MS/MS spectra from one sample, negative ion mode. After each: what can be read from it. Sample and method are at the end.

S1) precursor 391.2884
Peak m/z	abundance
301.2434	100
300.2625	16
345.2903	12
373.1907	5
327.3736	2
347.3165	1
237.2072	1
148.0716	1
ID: Candidate ion formulas, none certain: C22H39N4S- 0.45. The spectrum may be mixed. It comes off at 4914 s. Energy setting: 35.

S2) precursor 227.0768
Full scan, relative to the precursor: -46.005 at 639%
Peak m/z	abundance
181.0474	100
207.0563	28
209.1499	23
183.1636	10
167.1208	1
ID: Tentative composition C7H15O8-. Another ion of the same compound would help confirm this. Some main peaks are unassigned, so the spectrum may be mixed. It comes off at 4642 s. Energy setting: 35.

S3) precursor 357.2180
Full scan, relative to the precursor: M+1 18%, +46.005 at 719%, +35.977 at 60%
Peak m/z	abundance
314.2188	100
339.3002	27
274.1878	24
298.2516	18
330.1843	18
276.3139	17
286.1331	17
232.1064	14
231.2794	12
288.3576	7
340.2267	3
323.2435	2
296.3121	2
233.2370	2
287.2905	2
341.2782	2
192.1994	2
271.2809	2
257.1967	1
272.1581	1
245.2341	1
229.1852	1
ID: Tentative composition C21H29N2O3-. Another ion of the same compound would help confirm this. Some main peaks are unassigned, so the spectrum may be mixed. It comes off at 4694 s. Energy setting: 35.

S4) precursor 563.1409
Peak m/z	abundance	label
269.0977	100	C20H13O-
431.2578	25
391.2934	4
544.6636	4
443.3167	3
413.4516	2
423.1714	2
311.2871	2
380.9276	2
515.5174	2
379.0078	2
293.1229	2
518.9981	2
545.5534	1
371.0980	1
517.2133	1
425.2044	1
519.7078	1
171.0507	1
433.3077	1
224.2047	1
ID: Tentative composition C26H27O14-. The spectrum may be mixed. It comes off at 5036 s. Energy setting: 35.
Candidates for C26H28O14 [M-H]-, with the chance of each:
- Schaftoside, O=c1cc(-c2ccc(O)cc2)oc2c(C3OCC(O)C(O)C3O)c(O)c(C3OC(CO)C(O)C(O)C3O)c(O)c12 11%
- not listed 89%

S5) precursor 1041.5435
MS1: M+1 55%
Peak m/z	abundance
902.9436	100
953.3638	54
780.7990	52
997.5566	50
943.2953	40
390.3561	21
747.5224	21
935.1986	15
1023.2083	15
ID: Tentative composition C48H87N2O18P2-. Another ion of the same compound would help confirm this. Some main peaks are unassigned, so the spectrum may be mixed. It comes off at 5038 s. Energy setting: 35.

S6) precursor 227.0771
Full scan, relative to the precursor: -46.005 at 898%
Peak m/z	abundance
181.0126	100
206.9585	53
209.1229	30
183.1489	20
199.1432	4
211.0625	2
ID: Tentative composition C7H15O8-. Another ion of the same compound would help confirm this. Some main peaks are unassigned, so the spectrum may be mixed. It comes off at 5013 s. Energy setting: 35.

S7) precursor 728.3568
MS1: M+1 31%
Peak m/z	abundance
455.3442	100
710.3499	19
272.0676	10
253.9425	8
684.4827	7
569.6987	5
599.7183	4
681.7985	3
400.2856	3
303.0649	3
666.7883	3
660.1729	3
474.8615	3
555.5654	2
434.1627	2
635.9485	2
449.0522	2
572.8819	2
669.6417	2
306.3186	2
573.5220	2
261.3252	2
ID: Unknown. It comes off at 4863 s. Energy setting: 35.

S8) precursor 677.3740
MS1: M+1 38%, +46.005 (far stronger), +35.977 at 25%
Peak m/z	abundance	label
397.2241	100	C21H33O7-
415.3601	43	C28H47O2-
234.9593	8
305.1360	3
287.2757	3
630.9651	3
601.1557	2
597.4162	2
633.3090	2
471.2164	2
449.3192	2
531.4366	2
339.2917	1
662.4047	1
601.7845	1
279.9700	1
619.5327	1
391.2800	1
323.3051	1
ID: Tentative composition C33H57O14-. Another ion of the same compound would help confirm this. It comes off at 4634 s. Energy setting: 35.

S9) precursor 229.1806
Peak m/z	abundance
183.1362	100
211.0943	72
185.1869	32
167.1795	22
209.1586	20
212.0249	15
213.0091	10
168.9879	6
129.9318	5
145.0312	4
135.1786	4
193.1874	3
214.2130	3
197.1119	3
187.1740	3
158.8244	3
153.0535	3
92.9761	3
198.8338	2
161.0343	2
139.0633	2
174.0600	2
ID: Tentative composition C13H25O3-. Some main peaks are unassigned, so the spectrum may be mixed. It comes off at 4939 s. Energy setting: 35.

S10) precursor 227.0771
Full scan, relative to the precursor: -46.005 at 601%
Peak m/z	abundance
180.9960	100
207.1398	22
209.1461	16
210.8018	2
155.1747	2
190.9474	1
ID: Ion formula C7H15O8-; adduct and structure open. Another ion of the same compound would help confirm this. Some main peaks are unassigned, so the spectrum may be mixed. It comes off at 4611 s. Energy setting: 35.

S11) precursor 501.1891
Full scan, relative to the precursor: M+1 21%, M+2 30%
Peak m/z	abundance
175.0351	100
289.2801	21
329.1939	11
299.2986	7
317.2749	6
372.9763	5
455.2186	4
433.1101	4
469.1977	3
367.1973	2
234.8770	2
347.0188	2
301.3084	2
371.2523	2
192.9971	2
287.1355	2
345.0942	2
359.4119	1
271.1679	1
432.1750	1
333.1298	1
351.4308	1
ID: Candidate ion formulas, none certain: C23H29ClF3N4O3- 0.18. It comes off at 4517 s. Energy setting: 35.

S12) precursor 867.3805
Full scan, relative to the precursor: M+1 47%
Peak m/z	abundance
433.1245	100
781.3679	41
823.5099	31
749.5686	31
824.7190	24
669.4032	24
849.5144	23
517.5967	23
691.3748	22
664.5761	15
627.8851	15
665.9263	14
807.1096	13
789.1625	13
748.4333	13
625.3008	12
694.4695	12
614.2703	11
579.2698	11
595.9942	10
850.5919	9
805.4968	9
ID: Tentative composition C46H59O16-. Some main peaks are unassigned, so the spectrum may be mixed. It comes off at 4556 s. Energy setting: 35.

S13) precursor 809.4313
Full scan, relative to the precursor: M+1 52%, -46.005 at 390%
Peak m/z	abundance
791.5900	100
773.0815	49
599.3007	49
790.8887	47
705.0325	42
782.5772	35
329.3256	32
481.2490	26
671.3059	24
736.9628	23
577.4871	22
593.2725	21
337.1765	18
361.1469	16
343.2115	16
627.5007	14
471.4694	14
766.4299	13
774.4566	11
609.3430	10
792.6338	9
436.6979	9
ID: Tentative composition C42H65O15-. Another ion of the same compound would help confirm this. Some main peaks are unassigned, so the spectrum may be mixed. It comes off at 4517 s. Energy setting: 35.

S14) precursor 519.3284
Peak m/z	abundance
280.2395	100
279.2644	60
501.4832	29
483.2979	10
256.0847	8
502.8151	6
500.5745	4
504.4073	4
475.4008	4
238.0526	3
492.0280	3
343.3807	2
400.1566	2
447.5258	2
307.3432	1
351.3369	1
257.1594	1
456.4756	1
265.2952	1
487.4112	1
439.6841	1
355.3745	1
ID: Tentative composition C26H49NO7P-. What was isolated is the M+1 isotope of that ion. The spectrum may be mixed. It comes off at 5015 s. Energy setting: 35.

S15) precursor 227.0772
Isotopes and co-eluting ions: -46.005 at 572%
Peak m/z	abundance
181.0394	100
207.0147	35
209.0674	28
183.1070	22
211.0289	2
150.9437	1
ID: Tentative composition C7H15O8-. Some main peaks are unassigned, so the spectrum may be mixed. It comes off at 4804 s. Energy setting: 35.

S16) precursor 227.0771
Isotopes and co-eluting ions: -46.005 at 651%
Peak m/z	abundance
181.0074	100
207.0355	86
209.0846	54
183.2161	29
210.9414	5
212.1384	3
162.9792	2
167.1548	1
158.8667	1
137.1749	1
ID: Tentative composition C7H15O8-. Another ion of the same compound would help confirm this. Some main peaks are unassigned, so the spectrum may be mixed. It comes off at 5044 s. Energy setting: 35.

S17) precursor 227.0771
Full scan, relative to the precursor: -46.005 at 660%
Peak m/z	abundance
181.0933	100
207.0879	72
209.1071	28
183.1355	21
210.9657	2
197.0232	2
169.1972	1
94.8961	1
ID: Tentative composition C7H15O8-. Another ion of the same compound would help confirm this. Some main peaks are unassigned, so the spectrum may be mixed. It comes off at 4891 s. Energy setting: 35.

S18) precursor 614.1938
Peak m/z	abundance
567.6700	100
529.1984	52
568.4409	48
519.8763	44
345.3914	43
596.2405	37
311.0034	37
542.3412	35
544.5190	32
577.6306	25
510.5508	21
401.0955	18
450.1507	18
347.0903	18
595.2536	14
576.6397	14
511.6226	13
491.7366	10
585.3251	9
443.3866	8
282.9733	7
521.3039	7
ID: Tentative composition C31H31F3N3O5S-. Some main peaks are unassigned, so the spectrum may be mixed. The spectrum may be mixed. It comes off at 5041 s. Energy setting: 35.

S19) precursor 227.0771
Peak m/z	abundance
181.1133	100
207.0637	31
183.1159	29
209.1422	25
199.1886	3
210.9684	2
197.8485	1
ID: Tentative composition C7H15O8-. Another ion of the same compound would help confirm this. Some main peaks are unassigned, so the spectrum may be mixed. The spectrum may be mixed. It comes off at 4856 s. Energy setting: 35.

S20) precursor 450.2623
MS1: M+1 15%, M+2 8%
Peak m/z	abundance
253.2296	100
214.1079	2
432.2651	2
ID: Tentative composition C21H41NO7P-. A better scan would help confirm this. It comes off at 4517 s. Energy setting: 35.

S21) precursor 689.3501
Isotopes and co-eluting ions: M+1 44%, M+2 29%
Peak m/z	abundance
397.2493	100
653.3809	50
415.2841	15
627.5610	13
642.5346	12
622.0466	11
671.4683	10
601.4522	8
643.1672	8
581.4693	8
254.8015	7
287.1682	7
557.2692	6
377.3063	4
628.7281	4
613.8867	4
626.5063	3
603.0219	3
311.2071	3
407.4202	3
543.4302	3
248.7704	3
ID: Tentative composition C31H58ClO14-. Another ion of the same compound would help confirm this. It comes off at 4741 s. Energy setting: 35.

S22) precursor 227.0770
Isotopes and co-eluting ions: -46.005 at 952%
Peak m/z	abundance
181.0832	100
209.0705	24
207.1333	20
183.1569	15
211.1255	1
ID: Ion formula C7H15O8-; adduct and structure open. Another ion of the same compound would help confirm this. Some main peaks are unassigned, so the spectrum may be mixed. It comes off at 4751 s. Energy setting: 35.

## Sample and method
Listed for the study as a whole: Petroselinum crispum, blank sample
Mass spectrometer: LTQ-FT (Thermo Fisher Scientific)
This injection: tissue: root; cultivar: Paramount; treatment: cultivation shelf grown; organism: Petroselinum crispum
Title: LC-MS analysis of parsley
